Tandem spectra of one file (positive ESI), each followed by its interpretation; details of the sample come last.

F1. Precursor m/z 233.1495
small [<8%]: [58.066 70.065 [C4H8N+ (C6H13NO4 lost)] 75.064 84.044 101.060 101.071 [C4H9N2O+ (C6H12O3 lost)] 113.964 133.105 135.092 139.075 142.123 143.118 169.133 188.148 188.925 193.930 211.941 215.139 [C10H19N2O3+ (H2O lost)]]
medium [8-33%]: [56.050 [C3H6N+ (C7H15NO4 lost)] 86.096 [C5H12N+ (C5H9NO4 lost)] 187.144 [C9H19N2O2+ (CH2O2 lost)] 233.149 [precursor]]
large [>33%]: [74.060 [C3H8NO+ (C7H13NO3 lost)] 132.102 [C6H14NO2+ (C4H7NO2 lost)]]
Result: Ion C10H21N2O4+, likely [M+H]+ of C10H20N2O4; structure open. (p = 0.97). RT = 33 s.
Possible structures for C10H20N2O4 [M+H]+ (probability): 30% Threonylleucine, CC(C)CC(NC(=O)C(N)C(C)O)C(=O)O | 10% Thr-Ile, CCC(C)C(NC(=O)C(N)C(C)O)C(=O)O | 60% something else

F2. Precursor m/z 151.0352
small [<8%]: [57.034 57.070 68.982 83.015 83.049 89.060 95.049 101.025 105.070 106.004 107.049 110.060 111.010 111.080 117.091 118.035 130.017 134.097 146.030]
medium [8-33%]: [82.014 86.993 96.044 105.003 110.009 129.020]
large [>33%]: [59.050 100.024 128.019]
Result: Probably not a sample metabolite as such: magnesium adduct ion, MgC5H7N2O2+. A better scan would help confirm this. (p = 0.77). RT = 35 s

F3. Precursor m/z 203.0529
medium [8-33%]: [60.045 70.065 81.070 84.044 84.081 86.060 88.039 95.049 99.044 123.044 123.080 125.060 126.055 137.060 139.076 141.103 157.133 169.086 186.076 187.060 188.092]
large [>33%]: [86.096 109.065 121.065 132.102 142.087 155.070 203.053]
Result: Fragments with one fitting formula: 126.055 C6H8NO2+, 84.044 C4H6NO+, 60.045 C2H6NO+. RT = 36 s

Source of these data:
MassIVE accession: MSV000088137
